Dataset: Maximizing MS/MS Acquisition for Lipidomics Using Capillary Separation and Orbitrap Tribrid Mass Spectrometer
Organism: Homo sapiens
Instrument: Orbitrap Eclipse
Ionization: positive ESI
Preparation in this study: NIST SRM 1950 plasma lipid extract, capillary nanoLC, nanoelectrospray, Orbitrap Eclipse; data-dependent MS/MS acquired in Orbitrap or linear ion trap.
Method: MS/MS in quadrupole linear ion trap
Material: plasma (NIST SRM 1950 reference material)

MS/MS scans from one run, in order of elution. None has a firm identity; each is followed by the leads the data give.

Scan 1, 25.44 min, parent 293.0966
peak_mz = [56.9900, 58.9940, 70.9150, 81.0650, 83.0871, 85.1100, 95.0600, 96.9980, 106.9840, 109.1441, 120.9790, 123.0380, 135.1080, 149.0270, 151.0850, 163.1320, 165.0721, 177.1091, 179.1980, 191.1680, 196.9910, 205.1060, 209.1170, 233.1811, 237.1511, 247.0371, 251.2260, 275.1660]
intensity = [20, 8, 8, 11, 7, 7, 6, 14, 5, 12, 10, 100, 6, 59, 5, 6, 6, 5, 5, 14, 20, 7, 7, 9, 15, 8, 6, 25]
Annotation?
Formula: undetermined. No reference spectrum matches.

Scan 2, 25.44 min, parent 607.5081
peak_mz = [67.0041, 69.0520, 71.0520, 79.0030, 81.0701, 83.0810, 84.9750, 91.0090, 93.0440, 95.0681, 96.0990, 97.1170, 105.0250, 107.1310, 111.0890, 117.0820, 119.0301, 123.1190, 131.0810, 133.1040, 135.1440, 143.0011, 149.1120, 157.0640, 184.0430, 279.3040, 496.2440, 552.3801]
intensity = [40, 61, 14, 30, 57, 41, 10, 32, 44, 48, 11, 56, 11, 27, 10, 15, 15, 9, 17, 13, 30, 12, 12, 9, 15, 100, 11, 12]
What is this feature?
Formula: undetermined. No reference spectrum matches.

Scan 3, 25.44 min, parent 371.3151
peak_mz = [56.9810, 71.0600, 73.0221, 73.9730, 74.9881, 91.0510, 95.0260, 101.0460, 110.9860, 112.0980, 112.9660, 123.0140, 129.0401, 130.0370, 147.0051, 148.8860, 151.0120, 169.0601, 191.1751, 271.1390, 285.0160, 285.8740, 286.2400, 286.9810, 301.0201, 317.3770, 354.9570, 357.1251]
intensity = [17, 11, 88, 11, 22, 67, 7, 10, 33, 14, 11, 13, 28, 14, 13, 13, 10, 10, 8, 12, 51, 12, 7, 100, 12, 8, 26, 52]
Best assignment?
Formula: undetermined. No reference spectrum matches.

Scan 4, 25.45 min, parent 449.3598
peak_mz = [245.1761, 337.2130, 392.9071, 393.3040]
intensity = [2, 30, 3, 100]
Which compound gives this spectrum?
Composition C26H50NaO4+; not identified further. This ion alone may not settle the call.

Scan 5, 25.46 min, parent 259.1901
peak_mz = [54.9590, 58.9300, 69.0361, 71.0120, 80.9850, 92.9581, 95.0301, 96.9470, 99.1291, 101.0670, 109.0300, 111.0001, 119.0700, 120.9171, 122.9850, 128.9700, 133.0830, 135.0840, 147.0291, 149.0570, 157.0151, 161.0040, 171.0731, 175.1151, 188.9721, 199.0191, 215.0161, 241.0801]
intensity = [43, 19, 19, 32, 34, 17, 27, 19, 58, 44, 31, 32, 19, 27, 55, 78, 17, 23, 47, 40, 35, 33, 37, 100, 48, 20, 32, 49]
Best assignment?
Formula: undetermined. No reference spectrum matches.

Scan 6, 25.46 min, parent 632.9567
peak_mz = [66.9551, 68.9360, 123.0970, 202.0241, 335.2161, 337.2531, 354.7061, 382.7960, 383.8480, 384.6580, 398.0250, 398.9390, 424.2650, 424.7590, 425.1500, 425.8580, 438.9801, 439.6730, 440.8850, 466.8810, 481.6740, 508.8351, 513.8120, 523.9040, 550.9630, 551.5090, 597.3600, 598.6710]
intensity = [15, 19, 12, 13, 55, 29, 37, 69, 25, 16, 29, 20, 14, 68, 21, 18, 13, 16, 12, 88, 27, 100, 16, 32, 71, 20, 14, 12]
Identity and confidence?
Likely inorganic or metal-containing ion.

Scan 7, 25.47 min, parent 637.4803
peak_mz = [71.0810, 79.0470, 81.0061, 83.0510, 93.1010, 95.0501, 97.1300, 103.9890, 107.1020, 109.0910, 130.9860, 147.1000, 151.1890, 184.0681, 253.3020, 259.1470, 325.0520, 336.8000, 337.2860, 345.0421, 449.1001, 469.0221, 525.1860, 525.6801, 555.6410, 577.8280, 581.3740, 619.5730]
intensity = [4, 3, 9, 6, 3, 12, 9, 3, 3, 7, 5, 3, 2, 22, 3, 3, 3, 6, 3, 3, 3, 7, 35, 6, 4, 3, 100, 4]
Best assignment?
Composition C39H66NaO5+; not identified further. This ion alone may not settle the call.

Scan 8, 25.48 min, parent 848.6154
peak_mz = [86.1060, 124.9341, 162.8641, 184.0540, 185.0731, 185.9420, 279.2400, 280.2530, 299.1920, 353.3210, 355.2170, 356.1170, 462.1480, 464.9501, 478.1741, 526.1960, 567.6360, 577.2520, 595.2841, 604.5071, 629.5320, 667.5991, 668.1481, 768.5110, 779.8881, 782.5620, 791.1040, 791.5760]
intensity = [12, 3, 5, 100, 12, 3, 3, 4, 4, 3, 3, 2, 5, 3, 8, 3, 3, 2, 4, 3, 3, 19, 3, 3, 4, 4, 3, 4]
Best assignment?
Composition C49H87NO8P+; not identified further. This scan alone may not settle the call. Much of the strong signal is not assigned to this ion.
